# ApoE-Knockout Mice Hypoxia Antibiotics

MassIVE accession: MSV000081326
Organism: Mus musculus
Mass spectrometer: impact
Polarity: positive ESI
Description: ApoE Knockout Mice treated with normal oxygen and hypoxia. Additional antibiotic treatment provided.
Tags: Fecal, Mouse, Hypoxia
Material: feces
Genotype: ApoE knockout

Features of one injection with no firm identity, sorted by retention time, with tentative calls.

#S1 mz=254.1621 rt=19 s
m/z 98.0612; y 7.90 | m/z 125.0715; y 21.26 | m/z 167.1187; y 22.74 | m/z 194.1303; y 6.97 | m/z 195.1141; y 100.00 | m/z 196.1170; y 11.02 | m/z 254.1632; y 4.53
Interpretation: [M+H]+ of C11H19N5O2; a weak lead is Verpacamide A, NC(N)=NCCCC1NC(=O)C2CCCN2C1=O or something close to it. Class: Carboxylic acids and derivatives. (p = 0.67).
Fragment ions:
  m/z 98.0612 C5H8NO+
  m/z 125.0715 C6H9N2O+
  m/z 167.1187 C9H15N2O+
  m/z 194.1303 C10H16N3O+
  m/z 195.1141 C10H15N2O2+
  m/z 254.1632 C11H20N5O2+ (precursor)
Candidates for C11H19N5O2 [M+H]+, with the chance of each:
  67% Verpacamide A, NC(N)=NCCCC1NC(=O)C2CCCN2C1=O
  33% none of these

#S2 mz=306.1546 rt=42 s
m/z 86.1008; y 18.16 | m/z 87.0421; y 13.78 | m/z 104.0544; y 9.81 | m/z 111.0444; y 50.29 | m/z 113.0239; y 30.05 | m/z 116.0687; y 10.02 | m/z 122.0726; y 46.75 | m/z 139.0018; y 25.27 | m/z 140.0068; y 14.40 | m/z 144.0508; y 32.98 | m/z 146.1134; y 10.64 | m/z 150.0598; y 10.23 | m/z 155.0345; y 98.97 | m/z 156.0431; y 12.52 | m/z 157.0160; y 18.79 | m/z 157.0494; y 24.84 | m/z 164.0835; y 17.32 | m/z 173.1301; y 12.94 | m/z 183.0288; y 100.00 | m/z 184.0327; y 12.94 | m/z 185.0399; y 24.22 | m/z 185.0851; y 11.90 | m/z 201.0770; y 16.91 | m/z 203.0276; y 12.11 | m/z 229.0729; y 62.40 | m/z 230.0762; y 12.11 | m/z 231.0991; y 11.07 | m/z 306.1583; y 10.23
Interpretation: Tentative composition C13H24NO7+. (p = 0.71).
Fragment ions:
  m/z 111.0444 C6H7O2+
  m/z 113.0239 C5H5O3+
  m/z 155.0345 C7H7O4+
  m/z 157.0494 C7H9O4+
  m/z 201.0770 C9H13O5+
  m/z 229.0729 C10H13O6+
  m/z 306.1583 C13H24NO7+ (precursor)

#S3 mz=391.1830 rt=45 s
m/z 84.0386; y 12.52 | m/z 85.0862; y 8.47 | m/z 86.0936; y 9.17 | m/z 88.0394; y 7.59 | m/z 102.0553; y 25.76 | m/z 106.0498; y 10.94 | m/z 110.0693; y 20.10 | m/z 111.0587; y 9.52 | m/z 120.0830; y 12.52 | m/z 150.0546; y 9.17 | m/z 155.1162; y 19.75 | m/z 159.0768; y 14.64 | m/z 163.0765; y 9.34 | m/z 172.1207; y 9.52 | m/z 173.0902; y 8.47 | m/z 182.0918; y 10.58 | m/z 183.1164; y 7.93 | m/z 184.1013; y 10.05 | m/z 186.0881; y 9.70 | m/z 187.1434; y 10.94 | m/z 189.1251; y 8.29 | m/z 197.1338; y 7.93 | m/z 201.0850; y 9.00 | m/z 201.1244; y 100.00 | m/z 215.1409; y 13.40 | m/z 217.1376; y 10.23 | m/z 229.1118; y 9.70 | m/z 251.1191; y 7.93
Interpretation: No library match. Formula: undetermined. Fragments with one fitting formula: 106.0498 C3H8NO3+, 102.0553 C4H8NO2+, 88.0394 C3H6NO2+.

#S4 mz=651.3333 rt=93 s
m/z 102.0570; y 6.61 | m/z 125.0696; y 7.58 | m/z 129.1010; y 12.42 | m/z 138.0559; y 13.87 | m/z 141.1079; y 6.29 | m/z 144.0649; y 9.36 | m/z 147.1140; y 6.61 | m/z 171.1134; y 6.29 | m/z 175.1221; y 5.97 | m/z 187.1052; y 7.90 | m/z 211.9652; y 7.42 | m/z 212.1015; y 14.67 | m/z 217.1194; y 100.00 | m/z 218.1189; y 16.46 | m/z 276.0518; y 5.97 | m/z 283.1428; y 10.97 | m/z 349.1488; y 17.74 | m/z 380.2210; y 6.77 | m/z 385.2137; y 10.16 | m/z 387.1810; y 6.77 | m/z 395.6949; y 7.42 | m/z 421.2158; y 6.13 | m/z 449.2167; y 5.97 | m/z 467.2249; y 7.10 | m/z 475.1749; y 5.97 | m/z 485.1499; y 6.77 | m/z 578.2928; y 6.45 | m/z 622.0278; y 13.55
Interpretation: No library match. Formula: undetermined. Fragments with one fitting formula: 138.0559 C7H8NO2+.

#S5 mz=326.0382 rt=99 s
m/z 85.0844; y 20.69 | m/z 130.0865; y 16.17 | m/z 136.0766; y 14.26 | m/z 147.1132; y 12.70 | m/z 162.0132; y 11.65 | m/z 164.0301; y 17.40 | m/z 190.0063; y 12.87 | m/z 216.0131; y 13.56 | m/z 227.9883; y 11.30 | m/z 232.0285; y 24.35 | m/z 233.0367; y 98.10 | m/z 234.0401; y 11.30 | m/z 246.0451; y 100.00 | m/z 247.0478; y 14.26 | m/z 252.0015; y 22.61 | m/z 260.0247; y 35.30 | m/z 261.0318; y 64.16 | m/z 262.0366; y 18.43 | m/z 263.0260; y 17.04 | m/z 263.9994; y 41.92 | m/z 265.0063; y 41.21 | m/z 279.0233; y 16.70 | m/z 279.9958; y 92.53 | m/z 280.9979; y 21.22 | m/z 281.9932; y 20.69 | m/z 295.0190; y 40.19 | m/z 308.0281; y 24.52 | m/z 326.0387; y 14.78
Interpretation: [M+H]+ of C11H11N5O3S2, probably Urothion, CSc1c(C(O)CO)sc2nc3nc(N)[nH]c(=O)c3nc12. (p = 0.76).
Fragment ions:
  m/z 136.0766 C8H10NO+
  m/z 162.0132 C7H4N3S+
  m/z 232.0285 C9H6N5OS+
  m/z 246.0451 C10H8N5OS+
  m/z 252.0015 C8H6N5OS2+
  m/z 260.0247 C10H6N5O2S+
  m/z 263.9994 C9H6N5OS2+ (*c1sc2nc3nc(N)[nH]c(=O)c3nc2c1SC)
  m/z 279.9958 C9H6N5O2S2+
  m/z 308.0281 C11H10N5O2S2+
  m/z 326.0387 C11H12N5O3S2+ (precursor)
Candidates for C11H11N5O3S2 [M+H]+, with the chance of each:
  76% Urothion, CSc1c(C(O)CO)sc2nc3nc(N)[nH]c(=O)c3nc12
  24% none of these

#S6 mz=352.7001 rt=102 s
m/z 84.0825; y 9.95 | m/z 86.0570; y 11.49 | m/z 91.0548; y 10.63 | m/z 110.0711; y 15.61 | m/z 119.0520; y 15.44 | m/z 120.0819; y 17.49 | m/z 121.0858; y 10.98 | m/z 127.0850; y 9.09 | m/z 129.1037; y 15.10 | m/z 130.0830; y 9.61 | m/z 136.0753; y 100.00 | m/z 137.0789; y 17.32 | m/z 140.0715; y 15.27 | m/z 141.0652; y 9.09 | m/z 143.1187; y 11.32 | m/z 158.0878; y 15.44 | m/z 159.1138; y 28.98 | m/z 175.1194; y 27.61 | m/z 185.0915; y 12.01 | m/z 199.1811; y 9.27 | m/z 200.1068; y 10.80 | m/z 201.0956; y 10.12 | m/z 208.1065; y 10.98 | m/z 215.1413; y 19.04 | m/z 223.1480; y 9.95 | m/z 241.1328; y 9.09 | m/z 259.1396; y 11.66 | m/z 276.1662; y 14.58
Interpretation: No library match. Formula: undetermined. Fragments with one fitting formula: 129.1037 C6H13N2O+, 121.0858 C5H13O3+, 120.0819 C8H10N+, 91.0548 C7H7+. Possible markers: 120.0819 (phenylalanine immonium).

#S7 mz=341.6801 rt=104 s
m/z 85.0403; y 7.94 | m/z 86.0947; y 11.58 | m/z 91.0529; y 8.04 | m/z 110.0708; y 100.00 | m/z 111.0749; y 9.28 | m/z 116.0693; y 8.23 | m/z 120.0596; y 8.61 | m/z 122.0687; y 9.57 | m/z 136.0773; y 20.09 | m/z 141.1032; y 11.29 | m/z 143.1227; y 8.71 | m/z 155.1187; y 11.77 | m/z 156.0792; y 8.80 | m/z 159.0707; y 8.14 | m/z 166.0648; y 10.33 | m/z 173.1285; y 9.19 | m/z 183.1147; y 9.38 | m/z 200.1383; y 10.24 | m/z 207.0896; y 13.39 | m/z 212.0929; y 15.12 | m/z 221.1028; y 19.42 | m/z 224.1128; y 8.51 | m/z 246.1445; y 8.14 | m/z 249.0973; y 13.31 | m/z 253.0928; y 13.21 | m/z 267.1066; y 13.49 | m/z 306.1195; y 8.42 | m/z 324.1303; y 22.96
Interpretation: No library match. Formula: undetermined. Fragments with one fitting formula: 136.0773 C8H10NO+, 85.0403 C3H5N2O+. Possible markers: 136.0773 (tyrosine immonium).

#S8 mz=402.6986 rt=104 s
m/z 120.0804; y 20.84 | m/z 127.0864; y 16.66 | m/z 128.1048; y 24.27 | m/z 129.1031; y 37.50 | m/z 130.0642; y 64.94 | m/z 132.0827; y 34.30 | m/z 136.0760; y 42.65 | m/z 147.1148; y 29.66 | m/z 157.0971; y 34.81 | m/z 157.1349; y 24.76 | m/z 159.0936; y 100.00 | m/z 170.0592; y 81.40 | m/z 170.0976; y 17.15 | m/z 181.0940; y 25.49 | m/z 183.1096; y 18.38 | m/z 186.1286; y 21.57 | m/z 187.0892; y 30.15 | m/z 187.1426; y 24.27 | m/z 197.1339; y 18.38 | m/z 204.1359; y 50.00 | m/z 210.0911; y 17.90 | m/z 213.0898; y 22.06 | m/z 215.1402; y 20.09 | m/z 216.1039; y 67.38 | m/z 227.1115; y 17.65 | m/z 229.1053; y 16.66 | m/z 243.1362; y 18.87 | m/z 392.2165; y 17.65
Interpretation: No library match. Formula: undetermined. Fragments with one fitting formula: 170.0976 C12H12N+, 157.1349 C8H17N2O+.

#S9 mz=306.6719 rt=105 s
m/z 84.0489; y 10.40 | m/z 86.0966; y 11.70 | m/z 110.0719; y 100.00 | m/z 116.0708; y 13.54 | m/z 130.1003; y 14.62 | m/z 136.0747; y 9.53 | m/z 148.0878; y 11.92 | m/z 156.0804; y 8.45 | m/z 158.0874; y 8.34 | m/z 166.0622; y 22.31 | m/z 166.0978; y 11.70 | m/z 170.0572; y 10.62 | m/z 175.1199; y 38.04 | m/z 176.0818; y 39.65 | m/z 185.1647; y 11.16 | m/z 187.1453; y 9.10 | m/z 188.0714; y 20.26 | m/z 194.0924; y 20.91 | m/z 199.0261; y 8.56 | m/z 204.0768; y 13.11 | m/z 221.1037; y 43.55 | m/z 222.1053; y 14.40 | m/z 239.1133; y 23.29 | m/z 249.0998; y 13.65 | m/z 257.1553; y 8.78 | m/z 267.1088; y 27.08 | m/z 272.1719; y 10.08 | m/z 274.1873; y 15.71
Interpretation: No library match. Formula: undetermined. Fragments with one fitting formula: 86.0966 C5H12N+.

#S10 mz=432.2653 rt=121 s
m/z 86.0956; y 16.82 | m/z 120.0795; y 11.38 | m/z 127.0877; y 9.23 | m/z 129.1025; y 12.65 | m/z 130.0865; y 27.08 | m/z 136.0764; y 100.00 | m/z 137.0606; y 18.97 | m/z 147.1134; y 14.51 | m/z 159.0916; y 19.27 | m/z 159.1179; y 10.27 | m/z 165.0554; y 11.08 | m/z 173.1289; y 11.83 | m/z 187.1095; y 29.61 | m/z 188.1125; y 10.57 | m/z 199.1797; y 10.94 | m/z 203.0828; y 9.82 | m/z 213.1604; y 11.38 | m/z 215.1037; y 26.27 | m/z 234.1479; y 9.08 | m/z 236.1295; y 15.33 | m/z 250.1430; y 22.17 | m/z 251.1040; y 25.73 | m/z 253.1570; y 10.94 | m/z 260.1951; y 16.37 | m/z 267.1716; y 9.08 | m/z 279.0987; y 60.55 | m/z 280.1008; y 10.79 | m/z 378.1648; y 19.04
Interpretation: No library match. Formula: undetermined. Fragments with one fitting formula: 159.1179 C12H15+, 159.0916 C10H11N2+, 127.0877 C6H11N2O+, 86.0956 C5H12N+. Possible markers: 159.0916 (tryptophan immonium), 86.0956 (leucine or isoleucine immonium).

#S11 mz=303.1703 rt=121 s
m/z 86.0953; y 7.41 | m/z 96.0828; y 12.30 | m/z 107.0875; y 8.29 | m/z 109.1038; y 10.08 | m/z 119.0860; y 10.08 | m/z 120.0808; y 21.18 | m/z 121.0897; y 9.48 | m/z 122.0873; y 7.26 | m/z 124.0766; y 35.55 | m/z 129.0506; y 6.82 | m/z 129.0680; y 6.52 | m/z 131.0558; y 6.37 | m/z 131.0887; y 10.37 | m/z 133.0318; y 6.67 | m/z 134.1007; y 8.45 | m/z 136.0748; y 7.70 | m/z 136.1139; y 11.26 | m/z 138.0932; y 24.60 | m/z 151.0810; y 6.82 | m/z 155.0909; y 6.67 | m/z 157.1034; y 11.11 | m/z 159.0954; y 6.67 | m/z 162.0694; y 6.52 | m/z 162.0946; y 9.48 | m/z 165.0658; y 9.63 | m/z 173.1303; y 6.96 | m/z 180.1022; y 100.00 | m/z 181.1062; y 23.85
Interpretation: Tentative composition C17H23N2O3+. (p = 0.70).
Fragment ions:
  m/z 86.0953 C5H12N+
  m/z 119.0860 C9H11+
  m/z 120.0808 C8H10N+
  m/z 124.0766 C7H10NO+
  m/z 136.0748 C8H10NO+
  m/z 165.0658 C8H9N2O2+
  m/z 173.1303 C8H17N2O2+
  m/z 180.1022 C10H14NO2+

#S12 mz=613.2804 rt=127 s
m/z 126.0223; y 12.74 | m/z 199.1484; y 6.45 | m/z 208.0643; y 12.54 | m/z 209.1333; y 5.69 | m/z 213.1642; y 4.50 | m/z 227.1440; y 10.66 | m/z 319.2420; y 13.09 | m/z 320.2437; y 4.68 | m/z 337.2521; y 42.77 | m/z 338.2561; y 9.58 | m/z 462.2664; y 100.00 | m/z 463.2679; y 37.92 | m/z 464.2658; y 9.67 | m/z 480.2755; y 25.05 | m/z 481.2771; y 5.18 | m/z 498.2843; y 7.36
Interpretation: [M+NH4]+ of C26H45NO10S2; a weak lead is 3-Sulfocholyltaurine, CC(CCC(=O)NCCS(=O)(=O)O)C1CCC2C3C(O)CC4CC(OS(=O)(=O)O)CCC4(C)C3CC(O)C12C or something close to it. Class: Steroids and steroid derivatives. (p = 0.52).
Fragment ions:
  m/z 126.0223 C2H8NO3S+
  m/z 199.1484 C15H19+
  m/z 208.0643 C7H14NO4S+
  m/z 213.1642 C16H21+
  m/z 227.1440 C16H19O+
Candidates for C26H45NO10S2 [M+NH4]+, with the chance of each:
  28% 3-Sulfocholyltaurine, CC(CCC(=O)NCCS(=O)(=O)O)C1CCC2C3C(O)CC4CC(OS(=O)(=O)O)CCC4(C)C3CC(O)C12C
  14% CC(CCC(=O)NCCS(=O)(=O)O)C1CCC2C3C(OS(=O)(=O)O)CC4CC(O)CCC4(C)C3CC(O)C12C
  3% CC(CCC(=O)NCCS(=O)(=O)O)C1CCC2C3C(O)CC4CC(O)CCC4(C)C3CC(OS(=O)(=O)O)C12C (in silico)
  55% none of these

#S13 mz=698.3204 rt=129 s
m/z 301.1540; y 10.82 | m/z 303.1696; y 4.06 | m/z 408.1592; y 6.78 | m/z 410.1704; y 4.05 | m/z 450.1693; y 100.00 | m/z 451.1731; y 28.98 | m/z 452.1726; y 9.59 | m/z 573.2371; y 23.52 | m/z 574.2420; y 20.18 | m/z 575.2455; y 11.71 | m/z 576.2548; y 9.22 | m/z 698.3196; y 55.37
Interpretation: C35H48N5O8S+; most likely C35H47N5O8S as [M+H]+. No structure assigned. (p = 0.74).
Fragment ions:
  m/z 573.2371 C28H37N4O7S+
  m/z 576.2548 C32H38N3O5S+
  m/z 698.3196 C35H48N5O8S+ (precursor)
Candidates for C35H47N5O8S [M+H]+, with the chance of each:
  15% C=CC1=C(C)C(Cc2[nH]c(Cc3[nH]c(CC4NC(=O)C(CC)=C4C)c(C)c3CCC(=O)O)c(CCC(=O)NCCS(=O)(=O)O)c2C)NC1=O (in silico)
  85% none of these

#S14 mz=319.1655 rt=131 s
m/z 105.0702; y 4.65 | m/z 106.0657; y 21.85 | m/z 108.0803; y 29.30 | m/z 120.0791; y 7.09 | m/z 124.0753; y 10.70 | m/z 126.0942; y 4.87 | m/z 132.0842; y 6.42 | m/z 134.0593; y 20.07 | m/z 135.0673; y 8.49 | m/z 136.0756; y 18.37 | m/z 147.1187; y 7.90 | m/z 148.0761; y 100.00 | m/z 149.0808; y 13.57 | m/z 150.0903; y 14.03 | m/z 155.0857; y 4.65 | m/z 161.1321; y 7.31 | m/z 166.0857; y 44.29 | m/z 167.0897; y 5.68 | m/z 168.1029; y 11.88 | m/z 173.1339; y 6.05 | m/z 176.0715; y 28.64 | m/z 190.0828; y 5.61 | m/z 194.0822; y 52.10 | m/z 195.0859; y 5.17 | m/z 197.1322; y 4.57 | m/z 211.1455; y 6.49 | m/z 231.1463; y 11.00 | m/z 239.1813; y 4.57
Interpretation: Tentative composition C17H23N2O4+. (p = 0.88).
Fragment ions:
  m/z 105.0702 C8H9+
  m/z 106.0657 C7H8N+
  m/z 108.0803 C7H10N+
  m/z 124.0753 C7H10NO+
  m/z 134.0593 C8H8NO+
  m/z 136.0756 C8H10NO+
  m/z 148.0761 C9H10NO+
  m/z 150.0903 C9H12NO+
  m/z 155.0857 C12H11+
  m/z 161.1321 C12H17+
  m/z 166.0857 C9H12NO2+
  m/z 168.1029 C9H14NO2+
  m/z 173.1339 C13H17+
  m/z 176.0715 C10H10NO2+
  m/z 194.0822 C10H12NO3+
  m/z 197.1322 C15H17+
  m/z 211.1455 C11H19N2O2+

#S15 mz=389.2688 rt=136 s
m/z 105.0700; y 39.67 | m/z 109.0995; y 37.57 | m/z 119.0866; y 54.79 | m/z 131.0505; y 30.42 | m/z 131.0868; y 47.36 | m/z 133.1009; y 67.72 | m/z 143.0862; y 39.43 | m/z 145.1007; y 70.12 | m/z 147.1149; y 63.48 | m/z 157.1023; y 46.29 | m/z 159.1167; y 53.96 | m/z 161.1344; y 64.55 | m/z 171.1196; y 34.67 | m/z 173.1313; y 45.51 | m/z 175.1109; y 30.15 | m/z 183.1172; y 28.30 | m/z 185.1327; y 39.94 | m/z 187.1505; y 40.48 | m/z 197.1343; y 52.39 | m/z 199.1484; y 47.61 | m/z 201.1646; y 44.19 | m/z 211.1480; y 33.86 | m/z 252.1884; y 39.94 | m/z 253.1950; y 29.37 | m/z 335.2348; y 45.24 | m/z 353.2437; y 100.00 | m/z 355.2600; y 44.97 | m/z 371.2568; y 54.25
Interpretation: Composition C24H37O4+; not identified further. Class: Steroids and steroid derivatives. (p = 1.00).
Fragment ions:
  m/z 105.0700 C8H9+
  m/z 119.0866 C9H11+
  m/z 131.0505 C9H7O+
  m/z 131.0868 C10H11+
  m/z 133.1009 C10H13+
  m/z 143.0862 C11H11+
  m/z 145.1007 C11H13+
  m/z 157.1023 C12H13+
  m/z 159.1167 C12H15+
  m/z 175.1109 C12H15O+
  m/z 183.1172 C14H15+
  m/z 185.1327 C14H17+
  m/z 197.1343 C15H17+
  m/z 199.1484 C15H19+
  m/z 201.1646 C15H21+
  m/z 211.1480 C16H19+
  m/z 253.1950 C19H25+
  m/z 371.2568 C24H35O3+

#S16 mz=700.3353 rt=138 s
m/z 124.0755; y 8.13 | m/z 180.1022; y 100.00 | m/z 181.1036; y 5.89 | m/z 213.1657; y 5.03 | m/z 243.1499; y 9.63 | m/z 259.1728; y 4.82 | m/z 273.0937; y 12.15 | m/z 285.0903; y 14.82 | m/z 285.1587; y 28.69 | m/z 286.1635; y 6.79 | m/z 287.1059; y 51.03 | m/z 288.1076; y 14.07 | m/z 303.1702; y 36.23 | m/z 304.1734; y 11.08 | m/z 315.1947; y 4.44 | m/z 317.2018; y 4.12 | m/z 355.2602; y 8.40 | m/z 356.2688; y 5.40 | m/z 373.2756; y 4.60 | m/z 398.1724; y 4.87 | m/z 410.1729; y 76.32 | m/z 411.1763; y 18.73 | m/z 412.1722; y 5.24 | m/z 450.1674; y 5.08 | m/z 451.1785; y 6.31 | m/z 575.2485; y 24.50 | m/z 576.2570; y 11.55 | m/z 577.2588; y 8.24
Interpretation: C35H50N5O8S+; most likely C35H49N5O8S as [M+H]+. No structure assigned. Class: Tetrapyrroles and derivatives. (p = 0.90).
Fragment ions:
  m/z 124.0755 C7H10NO+
  m/z 180.1022 C10H14NO2+
  m/z 213.1657 C16H21+
  m/z 243.1499 C15H19N2O+
  m/z 259.1728 C14H27O2S+
  m/z 303.1702 C17H23N2O3+
  m/z 355.2602 C19H35N2O4+
Candidates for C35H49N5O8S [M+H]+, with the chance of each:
  6% CCC1=C(C)C(Cc2[nH]c(Cc3[nH]c(CC4NC(=O)C(C)=C4CC)c(C)c3CCC(=O)O)c(CCC(=O)NCCS(=O)(=O)O)c2C)NC1=O (in silico)
  5% CCC1=C(C)C(Cc2[nH]c(Cc3[nH]c(CC4NC(=O)C(C)=C4CC)c(C)c3CCC(=O)NCCS(=O)(=O)O)c(CCC(=O)O)c2C)NC1=O (in silico)
  89% none of these

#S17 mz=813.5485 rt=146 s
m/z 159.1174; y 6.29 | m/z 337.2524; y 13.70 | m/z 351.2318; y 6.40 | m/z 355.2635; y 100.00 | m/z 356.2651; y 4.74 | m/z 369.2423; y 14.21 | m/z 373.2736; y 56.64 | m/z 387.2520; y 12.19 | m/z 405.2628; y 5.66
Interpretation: Tentative composition C48H77O10+. Another ion of the same compound would help confirm this. (p = 0.71).
Fragment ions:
  m/z 159.1174 C12H15+
  m/z 337.2524 C24H33O+
  m/z 351.2318 C24H31O2+
  m/z 355.2635 C24H35O2+
  m/z 369.2423 C24H33O3+
  m/z 373.2736 C24H37O3+
  m/z 387.2520 C24H35O4+
  m/z 405.2628 C24H37O5+

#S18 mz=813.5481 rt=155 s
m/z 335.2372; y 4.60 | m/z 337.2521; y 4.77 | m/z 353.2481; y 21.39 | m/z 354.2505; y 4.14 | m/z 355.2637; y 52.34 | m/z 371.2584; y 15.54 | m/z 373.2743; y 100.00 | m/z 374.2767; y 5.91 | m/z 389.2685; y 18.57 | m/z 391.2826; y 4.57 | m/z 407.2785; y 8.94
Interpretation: Tentative composition C48H77O10+. This scan alone may not settle the call. (p = 0.83).
Fragment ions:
  m/z 335.2372 C24H31O+
  m/z 337.2521 C24H33O+
  m/z 353.2481 C24H33O2+
  m/z 355.2637 C24H35O2+
  m/z 371.2584 C24H35O3+
  m/z 373.2743 C24H37O3+
  m/z 389.2685 C24H37O4+
  m/z 391.2826 C24H39O4+
  m/z 407.2785 C24H39O5+
Candidates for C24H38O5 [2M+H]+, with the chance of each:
  10% CC(CCC(=O)O)C1CCC2C3C(O)C(=O)C4CC(O)CCC4(C)C3CCC12C
  90% none of these

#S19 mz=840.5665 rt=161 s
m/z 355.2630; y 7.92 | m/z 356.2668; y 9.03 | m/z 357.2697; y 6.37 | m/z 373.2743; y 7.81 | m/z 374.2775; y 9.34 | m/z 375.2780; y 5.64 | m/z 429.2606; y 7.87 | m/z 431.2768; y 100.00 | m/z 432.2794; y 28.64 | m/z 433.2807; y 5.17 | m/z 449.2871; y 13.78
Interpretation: Tentative composition C48H80NaO10+. The selected precursor is its M+1 isotope peak. (p = 0.85)
